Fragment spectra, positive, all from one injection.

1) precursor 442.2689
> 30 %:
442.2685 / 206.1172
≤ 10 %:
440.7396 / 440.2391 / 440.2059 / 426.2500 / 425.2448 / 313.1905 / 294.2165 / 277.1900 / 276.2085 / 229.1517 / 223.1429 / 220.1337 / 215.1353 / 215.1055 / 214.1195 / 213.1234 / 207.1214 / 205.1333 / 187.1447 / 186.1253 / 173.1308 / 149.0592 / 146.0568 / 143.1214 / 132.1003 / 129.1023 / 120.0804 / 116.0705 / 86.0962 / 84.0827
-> C25H36N3O4+; most likely C25H35N3O4 as [M+H]+. No structure assigned. tR 2.4 min.
Chance of each structure for C25H35N3O4 [M+H]+: NCCCCN(CCCNC(=O)CCc1ccc(O)cc1)C(=O)CCc1ccc(O)cc1 (in silico): 0.13; O=C(CCc1ccc(O)cc1)NCCCCNCCCNC(=O)CCc1ccc(O)cc1 (in silico): 0.05; none of these: 0.82
Peak formulas, by exact mass: 86.0962 C5H12N+; 116.0705 C5H10NO2+; 120.0804 C8H10N+; 129.1023 C6H13N2O+; 149.0592 C9H9O2+; 205.1333 C12H17N2O+; 206.1172 C12H16NO2+; 213.1234 C10H17N2O3+; 220.1337 C13H18NO2+; 276.2085 C18H28O2+•; 277.1900 C16H25N2O2+; 294.2165 C16H28N3O2+; 313.1905 C19H25N2O2+; 425.2448 C25H33N2O4+; 442.2685 precursor

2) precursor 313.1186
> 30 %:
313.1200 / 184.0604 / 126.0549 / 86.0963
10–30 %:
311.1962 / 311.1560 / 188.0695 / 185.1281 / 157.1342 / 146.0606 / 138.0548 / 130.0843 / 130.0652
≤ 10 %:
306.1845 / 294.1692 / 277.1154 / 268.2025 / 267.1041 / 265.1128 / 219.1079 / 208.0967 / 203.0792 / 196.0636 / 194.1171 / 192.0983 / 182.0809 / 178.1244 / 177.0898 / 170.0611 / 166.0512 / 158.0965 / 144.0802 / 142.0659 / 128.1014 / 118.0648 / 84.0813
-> Ion formula probably C17H17N2O4+. tR 2.4 min.

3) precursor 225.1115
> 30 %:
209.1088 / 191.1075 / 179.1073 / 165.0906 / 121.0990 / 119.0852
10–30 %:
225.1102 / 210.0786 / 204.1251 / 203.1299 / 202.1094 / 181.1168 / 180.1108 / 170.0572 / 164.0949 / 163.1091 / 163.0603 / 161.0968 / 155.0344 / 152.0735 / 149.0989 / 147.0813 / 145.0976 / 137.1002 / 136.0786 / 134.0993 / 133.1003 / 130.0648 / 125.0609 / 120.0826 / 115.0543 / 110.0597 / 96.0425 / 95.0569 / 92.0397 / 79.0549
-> Losses from the precursor: CH2O2 to 179.1073, C2H4O2 to 165.0906, CH2O2 + H2O to 161.0968, C6H10O4 to 79.0549. Low-mass fragments fit 155.0344 C7H7O4+, 130.0648 C9H8N+, 119.0852 C9H11+, 79.0549 C6H7+. tR 2.4 min.

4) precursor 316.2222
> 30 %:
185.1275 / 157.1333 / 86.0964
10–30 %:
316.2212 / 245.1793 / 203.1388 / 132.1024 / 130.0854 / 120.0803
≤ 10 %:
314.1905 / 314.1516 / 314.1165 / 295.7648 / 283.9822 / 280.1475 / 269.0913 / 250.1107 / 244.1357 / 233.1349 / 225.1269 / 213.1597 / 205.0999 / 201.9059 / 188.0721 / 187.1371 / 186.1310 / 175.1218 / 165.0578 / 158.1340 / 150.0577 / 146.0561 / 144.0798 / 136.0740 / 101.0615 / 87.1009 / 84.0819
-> C15H30N3O4+; most likely C15H29N3O4 as [M+H]+. No structure assigned. This scan alone may not settle the call. tR 2.4 min.
Chance of each structure for C15H29N3O4 [M+H]+: Leu-Ala-Leu, CC(C)CC(N)C(=O)NC(C)C(=O)NC(CC(C)C)C(=O)O: 0.05; Ala-Leu-Leu, CC(C)CC(NC(=O)C(CC(C)C)NC(=O)C(C)N)C(=O)O: 0.05; Ile-Ala-Ile, CCC(C)C(N)C(=O)NC(C)C(=O)NC(C(=O)O)C(C)CC: 0.03; Ala-Ile-Ile, CCC(C)C(NC(=O)C(NC(=O)C(C)N)C(C)CC)C(=O)O: 0.03; none of these: 0.84
Peak formulas, by exact mass: 86.0964 C5H12N+; 120.0803 C8H10N+; 130.0854 C6H12NO2+; 132.1024 C6H14NO2+; 144.0798 C10H10N+; 146.0561 C4H8N3O3+; 157.1333 C8H17N2O+; 185.1275 C9H17N2O2+; 203.1388 C9H19N2O3+; 213.1597 C11H21N2O2+; 316.2212 precursor

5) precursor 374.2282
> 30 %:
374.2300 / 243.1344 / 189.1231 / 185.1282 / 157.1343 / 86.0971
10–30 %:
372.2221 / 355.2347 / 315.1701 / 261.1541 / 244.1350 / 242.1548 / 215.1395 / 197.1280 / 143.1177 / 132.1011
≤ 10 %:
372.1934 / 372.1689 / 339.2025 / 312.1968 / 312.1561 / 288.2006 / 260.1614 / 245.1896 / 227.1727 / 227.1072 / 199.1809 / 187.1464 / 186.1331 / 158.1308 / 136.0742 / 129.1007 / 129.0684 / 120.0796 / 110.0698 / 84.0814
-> Ion formula probably C17H32N3O6+. tR 2.5 min.
Peak formulas, by exact mass: 84.0814 C5H10N+; 86.0971 C5H12N+; 132.1011 C6H14NO2+; 143.1177 C7H15N2O+; 157.1343 C8H17N2O+; 185.1282 C9H17N2O2+; 189.1231 C8H17N2O3+; 197.1280 C10H17N2O2+; 199.1809 C11H23N2O+; 215.1395 C10H19N2O3+; 227.1072 C15H15O2+; 242.1548 C16H20NO+; 243.1344 C11H19N2O4+; 260.1614 C11H22N3O4+; 312.1561 C14H22N3O5+; 374.2300 precursor

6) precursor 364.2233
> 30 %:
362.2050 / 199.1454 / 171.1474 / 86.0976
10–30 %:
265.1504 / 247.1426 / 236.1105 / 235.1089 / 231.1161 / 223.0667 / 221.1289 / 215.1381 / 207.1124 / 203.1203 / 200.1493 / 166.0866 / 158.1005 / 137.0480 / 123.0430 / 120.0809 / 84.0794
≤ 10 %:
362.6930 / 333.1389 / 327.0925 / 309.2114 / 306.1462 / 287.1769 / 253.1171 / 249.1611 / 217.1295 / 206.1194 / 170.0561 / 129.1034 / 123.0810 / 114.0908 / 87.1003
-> Low-mass fragments fit 170.0561 C6H8N3O3+, 123.0810 C8H11O+, 120.0809 C8H10N+. Possible markers: 120.0809 (phenylalanine immonium). tR 2.5 min.

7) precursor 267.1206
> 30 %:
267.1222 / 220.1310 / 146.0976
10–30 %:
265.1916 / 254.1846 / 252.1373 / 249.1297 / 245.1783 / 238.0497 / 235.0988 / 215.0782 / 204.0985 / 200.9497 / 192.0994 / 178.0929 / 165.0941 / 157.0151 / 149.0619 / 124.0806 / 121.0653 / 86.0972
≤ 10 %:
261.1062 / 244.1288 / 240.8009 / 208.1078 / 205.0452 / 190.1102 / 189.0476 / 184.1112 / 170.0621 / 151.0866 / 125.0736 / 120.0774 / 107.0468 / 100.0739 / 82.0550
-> Low-mass fragments fit 151.0866 C8H11N2O+, 86.0972 C5H12N+. Possible markers: 86.0972 (leucine or isoleucine immonium). tR 2.4 min.

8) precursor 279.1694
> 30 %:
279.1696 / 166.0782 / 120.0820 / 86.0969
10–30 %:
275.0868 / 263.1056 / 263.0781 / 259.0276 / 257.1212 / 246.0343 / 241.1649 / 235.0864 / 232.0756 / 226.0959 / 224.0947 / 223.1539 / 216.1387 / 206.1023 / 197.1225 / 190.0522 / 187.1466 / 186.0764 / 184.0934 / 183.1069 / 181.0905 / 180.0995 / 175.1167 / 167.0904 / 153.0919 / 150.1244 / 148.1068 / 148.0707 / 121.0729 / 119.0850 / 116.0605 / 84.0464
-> C15H23N2O3+; most likely C15H22N2O3 as [M+H]+. No structure assigned. tR 2.4 min.

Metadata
MS platform: maXis
Run type: pooled QC
Data set: CalTech murine model autism study
